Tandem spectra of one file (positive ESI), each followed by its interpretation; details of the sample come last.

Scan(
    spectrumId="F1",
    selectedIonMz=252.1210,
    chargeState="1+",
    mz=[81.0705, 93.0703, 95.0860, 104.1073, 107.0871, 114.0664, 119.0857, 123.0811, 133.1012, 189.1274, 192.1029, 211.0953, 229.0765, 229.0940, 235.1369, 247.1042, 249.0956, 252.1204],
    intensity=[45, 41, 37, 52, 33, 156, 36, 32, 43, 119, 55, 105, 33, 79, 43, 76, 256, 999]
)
Fragments with one fitting formula: 123.0811 C8H11O+, 114.0664 C4H8N3O+, 104.1073 C5H14NO+, 95.0860 C7H11+, 93.0703 C7H9+, 81.0705 C6H9+. Possible markers: 104.1073 (choline). tR 2.7 min.

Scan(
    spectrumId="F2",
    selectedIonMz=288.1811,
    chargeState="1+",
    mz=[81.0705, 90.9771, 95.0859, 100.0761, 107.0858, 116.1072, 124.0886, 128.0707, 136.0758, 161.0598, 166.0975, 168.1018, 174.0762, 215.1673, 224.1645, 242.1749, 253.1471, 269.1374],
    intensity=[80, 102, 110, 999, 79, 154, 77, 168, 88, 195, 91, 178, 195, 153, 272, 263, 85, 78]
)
Neutral losses: CH2O2 to 242.1749, CH2O2 + H2O to 224.1645. Likely formula C14H25NO5 ([M+H]+, ion C14H26NO5+). This scan alone may not settle the call. tR 2.6 min.

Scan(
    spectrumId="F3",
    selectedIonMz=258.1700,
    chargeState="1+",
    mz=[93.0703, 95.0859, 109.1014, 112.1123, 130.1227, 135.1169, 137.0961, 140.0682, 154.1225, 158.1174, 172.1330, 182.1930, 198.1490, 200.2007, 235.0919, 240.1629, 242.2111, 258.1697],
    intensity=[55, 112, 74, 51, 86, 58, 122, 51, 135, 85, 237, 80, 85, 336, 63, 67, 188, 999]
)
Neutral losses: C2H4O2 to 198.1490, C6H10O4 to 112.1123. Best ion formula, uncertain: C13H24NO4+. tR 2.8 min.

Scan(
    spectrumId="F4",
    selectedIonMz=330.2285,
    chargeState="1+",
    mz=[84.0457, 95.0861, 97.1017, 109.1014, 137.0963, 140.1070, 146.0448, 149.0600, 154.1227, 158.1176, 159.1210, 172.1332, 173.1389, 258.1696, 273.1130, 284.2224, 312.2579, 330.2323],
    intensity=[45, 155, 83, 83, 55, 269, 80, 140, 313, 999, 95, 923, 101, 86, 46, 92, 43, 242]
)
Fragments with one fitting formula: 172.1332 C9H18NO2+, 158.1176 C8H16NO2+, 154.1227 C9H16NO+, 140.1070 C8H14NO+, 137.0963 C9H13O+, 109.1014 C8H13+, 97.1017 C7H13+, 95.0861 C7H11+. tR 2.6 min.

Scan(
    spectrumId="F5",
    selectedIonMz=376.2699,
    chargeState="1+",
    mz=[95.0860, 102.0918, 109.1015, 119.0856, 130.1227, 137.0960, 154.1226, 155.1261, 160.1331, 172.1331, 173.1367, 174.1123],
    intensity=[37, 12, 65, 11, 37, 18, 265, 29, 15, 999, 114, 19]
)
Formula candidates: C19H38NO6+ (84% of fragment height). If C19H38NO6+: fragments: 172.1331 C9H18NO2+, 154.1226 C9H16NO+, 109.1015 C8H13+. tR 2.8 min.

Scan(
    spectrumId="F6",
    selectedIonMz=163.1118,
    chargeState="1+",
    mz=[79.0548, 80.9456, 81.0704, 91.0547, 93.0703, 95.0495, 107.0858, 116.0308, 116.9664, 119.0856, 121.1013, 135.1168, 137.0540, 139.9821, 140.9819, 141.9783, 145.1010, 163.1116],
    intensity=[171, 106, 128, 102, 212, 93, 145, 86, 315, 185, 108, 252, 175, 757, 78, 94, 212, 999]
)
Neutral losses: H2O to 145.1010, C5H8 to 95.0495. The ion is C11H15O+. tR 2.8 min.

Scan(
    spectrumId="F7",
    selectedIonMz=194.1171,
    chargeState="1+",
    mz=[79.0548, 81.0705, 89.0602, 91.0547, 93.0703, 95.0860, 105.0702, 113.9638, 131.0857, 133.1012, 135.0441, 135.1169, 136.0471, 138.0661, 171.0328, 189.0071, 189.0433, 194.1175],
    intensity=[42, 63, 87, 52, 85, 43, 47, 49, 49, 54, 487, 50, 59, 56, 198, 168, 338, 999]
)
Neutral losses: C3H9N to 135.0441. Peaks explained: 135.0441 C8H7O2+, 93.0703 C7H9+, 91.0547 C7H7+, 81.0705 C6H9+. Best ion formula, uncertain: C11H16NO2+. tR 3.2 min.

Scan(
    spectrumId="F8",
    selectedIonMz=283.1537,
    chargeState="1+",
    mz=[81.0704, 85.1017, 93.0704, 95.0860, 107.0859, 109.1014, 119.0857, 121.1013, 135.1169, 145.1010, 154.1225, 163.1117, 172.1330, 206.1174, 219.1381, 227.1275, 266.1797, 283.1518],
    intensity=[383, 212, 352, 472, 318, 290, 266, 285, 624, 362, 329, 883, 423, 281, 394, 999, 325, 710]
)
Neutral losses: CH2O2 + H2O to 219.1381. Fragments with one fitting formula: 163.1117 C11H15O+, 154.1225 C9H16NO+, 145.1010 C11H13+, 109.1014 C8H13+, 107.0859 C8H11+, 95.0860 C7H11+, 93.0704 C7H9+, 81.0704 C6H9+. tR 3.1 min.

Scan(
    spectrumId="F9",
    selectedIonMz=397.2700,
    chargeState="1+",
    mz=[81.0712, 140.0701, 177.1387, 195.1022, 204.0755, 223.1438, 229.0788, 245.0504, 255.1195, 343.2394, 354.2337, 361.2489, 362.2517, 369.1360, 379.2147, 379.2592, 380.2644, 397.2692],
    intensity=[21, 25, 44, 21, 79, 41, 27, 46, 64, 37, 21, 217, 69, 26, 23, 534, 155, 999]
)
Neutral losses: H2O to 379.2592, 2 H2O to 361.2489. Formula candidates: C21H37N2O5+ (42% of fragment height). If right, neutral C21H36N2O5, [M+H]+. tR 2.9 min.

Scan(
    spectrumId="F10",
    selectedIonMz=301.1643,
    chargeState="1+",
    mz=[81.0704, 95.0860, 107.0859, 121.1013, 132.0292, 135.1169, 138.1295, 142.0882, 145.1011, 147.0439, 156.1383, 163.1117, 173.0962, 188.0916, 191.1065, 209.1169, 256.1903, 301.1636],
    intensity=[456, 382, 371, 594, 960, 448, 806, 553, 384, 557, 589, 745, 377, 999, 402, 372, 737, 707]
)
Fragments with one fitting formula: 163.1117 C11H15O+, 156.1383 C9H18NO+, 107.0859 C8H11+, 95.0860 C7H11+, 81.0704 C6H9+. tR 2.7 min.

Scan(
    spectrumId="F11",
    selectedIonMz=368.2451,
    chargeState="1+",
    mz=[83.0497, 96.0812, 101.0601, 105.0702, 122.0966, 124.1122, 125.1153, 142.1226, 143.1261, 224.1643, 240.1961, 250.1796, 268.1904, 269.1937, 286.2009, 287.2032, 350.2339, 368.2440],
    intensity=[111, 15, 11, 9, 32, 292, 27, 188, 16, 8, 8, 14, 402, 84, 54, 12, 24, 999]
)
Best ion formula, uncertain: C20H34NO5+. tR 2.9 min.
Chance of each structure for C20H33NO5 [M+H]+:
0.19 CC=C(C)C(=O)OC(C)C(O)(C(=O)OCC1CCN2CCCC12)C(C)C
0.81 not listed

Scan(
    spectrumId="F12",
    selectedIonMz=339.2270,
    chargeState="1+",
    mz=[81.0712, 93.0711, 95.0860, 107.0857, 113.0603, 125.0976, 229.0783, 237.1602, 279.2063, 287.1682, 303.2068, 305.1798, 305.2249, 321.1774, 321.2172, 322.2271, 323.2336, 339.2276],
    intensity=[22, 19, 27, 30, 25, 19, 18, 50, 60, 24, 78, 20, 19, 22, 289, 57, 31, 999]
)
Neutral losses: H2O to 321.2172, 2 H2O to 303.2068, C2H4O2 to 279.2063. Best ion formula, uncertain: C18H31N2O4+. tR 2.9 min.

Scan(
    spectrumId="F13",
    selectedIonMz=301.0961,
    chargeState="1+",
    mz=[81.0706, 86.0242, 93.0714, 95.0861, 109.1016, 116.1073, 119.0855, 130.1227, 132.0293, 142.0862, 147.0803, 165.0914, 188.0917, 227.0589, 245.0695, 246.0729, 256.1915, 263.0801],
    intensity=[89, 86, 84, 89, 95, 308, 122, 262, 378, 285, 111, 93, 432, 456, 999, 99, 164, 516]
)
Fragments with one fitting formula: 165.0914 C10H13O2+, 142.0862 C7H12NO2+, 130.1227 C7H16NO+, 119.0855 C9H11+, 116.1073 C6H14NO+, 109.1016 C8H13+, 95.0861 C7H11+, 86.0242 C3H4NO2+. tR 2.6 min.

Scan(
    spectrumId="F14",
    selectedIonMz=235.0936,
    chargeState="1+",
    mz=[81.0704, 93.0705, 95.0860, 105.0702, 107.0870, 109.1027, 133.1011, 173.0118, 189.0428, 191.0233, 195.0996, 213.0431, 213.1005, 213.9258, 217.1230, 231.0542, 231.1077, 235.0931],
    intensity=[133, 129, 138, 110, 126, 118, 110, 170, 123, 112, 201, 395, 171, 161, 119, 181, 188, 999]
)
Best ion formula, uncertain: C11H16NaO4+. This ion alone may not settle the call. tR 3.0 min.

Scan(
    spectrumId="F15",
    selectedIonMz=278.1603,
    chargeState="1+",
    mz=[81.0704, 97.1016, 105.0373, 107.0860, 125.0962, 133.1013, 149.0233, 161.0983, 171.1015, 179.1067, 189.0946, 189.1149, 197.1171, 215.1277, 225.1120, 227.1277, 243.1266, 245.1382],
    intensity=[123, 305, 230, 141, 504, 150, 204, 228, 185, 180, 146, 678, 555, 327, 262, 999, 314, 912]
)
Fragment formulas: 225.1120 C12H17O4+, 215.1277 C11H19O4+, 197.1171 C11H17O3+, 149.0233 C8H5O3+, 125.0962 C8H13O+, 97.1016 C7H13+. Best ion formula, uncertain: C12H24NO6+. tR 2.6 min.

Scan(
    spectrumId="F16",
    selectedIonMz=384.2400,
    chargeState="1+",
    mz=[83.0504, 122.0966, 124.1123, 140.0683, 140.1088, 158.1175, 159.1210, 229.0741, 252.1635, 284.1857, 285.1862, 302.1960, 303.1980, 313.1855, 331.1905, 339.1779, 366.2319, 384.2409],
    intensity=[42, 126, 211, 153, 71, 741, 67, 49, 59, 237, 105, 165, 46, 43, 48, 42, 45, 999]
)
Fragments with one fitting formula: 158.1175 C8H16NO2+, 124.1123 C8H14N+, 122.0966 C8H12N+. tR 3.0 min.

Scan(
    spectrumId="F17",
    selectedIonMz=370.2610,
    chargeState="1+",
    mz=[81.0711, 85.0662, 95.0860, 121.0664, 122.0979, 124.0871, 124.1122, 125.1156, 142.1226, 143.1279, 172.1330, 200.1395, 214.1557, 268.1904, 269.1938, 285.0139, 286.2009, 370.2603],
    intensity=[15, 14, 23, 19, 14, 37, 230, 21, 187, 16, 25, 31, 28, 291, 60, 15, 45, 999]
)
Best ion formula, uncertain: C20H36NO5+. tR 3.1 min.

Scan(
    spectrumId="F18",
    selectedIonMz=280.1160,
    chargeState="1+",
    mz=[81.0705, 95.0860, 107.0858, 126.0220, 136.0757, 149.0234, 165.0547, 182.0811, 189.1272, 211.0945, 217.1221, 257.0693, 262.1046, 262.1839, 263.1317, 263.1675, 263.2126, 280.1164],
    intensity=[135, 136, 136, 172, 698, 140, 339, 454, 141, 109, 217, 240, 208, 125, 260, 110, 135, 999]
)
Fragments with one fitting formula: 136.0757 C8H10NO+, 107.0858 C8H11+, 95.0860 C7H11+, 81.0705 C6H9+. Possible markers: 136.0757 (tyrosine immonium). tR 3.1 min.

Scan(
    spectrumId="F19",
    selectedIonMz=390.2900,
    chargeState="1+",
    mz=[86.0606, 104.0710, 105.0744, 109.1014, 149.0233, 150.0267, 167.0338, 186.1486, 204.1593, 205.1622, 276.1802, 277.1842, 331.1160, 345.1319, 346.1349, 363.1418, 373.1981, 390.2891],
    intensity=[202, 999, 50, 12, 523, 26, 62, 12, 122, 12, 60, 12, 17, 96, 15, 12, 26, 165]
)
Fragments with one fitting formula: 104.0710 C4H10NO2+, 86.0606 C4H8NO+. tR 3.2 min.

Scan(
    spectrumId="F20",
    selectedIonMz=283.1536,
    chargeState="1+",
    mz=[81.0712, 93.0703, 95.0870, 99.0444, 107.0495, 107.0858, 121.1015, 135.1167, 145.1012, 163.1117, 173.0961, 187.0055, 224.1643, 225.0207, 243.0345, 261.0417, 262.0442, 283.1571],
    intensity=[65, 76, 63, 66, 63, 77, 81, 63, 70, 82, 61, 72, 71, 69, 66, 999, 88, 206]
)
The ion is C15H23O5+. This scan alone may not settle the call. Some main peaks are unassigned, so the spectrum may be mixed. tR 2.7 min.

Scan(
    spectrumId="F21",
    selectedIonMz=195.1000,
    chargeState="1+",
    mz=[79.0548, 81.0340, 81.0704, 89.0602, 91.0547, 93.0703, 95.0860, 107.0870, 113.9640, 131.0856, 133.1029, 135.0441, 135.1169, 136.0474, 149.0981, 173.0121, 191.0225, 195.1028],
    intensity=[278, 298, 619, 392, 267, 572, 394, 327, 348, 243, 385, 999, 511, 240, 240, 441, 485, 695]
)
Fragments with one fitting formula: 131.0856 C10H11+, 95.0860 C7H11+, 89.0602 C4H9O2+, 81.0704 C6H9+. Possible markers: 89.0602 (polyethylene glycol unit). tR 3.0 min.

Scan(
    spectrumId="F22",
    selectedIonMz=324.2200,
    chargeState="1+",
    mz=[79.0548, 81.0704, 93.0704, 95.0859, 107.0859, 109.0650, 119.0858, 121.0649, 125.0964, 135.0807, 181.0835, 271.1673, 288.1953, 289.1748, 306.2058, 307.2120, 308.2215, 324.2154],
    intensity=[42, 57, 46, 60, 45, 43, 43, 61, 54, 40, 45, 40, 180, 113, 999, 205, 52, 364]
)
Fragments with one fitting formula: 121.0649 C8H9O+, 95.0859 C7H11+, 81.0704 C6H9+. tR 3.1 min.

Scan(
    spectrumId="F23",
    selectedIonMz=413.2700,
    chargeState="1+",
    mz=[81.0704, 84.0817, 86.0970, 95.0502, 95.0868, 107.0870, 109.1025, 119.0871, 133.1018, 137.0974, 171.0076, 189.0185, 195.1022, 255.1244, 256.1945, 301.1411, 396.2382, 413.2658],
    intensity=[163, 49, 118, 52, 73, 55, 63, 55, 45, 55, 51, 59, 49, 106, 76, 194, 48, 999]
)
Fragments with one fitting formula: 86.0970 C5H12N+, 81.0704 C6H9+. Possible markers: 86.0970 (leucine or isoleucine immonium). tR 3.1 min.

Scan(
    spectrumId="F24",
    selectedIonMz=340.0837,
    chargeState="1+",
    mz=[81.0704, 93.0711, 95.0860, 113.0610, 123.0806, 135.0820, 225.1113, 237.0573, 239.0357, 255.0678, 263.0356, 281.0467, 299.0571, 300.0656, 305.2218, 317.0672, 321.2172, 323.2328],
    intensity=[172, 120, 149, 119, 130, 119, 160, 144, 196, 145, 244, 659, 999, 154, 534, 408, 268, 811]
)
Fragments with one fitting formula: 123.0806 C8H11O+, 95.0860 C7H11+, 81.0704 C6H9+. tR 2.9 min.

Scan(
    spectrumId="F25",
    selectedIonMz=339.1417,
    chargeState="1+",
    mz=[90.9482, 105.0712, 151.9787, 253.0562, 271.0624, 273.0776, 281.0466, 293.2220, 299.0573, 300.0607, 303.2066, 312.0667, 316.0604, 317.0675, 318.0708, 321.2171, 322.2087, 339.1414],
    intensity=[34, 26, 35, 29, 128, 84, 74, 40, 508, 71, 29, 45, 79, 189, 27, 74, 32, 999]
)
Best ion formula, uncertain: C15H24NaO7+. This spectrum alone may not be enough to confirm it. tR 3.0 min.

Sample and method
Source given for the study: Homo sapiens
MS platform: Q Exactive
Study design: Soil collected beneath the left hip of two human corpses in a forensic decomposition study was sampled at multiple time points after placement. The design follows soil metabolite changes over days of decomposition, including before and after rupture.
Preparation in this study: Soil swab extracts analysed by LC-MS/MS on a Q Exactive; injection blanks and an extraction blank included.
Setting: pine forest
Treatment: corpse decomposition
Health: post rupture
Time: 16 days since placement
Material: soil beneath corpse left hip
Project: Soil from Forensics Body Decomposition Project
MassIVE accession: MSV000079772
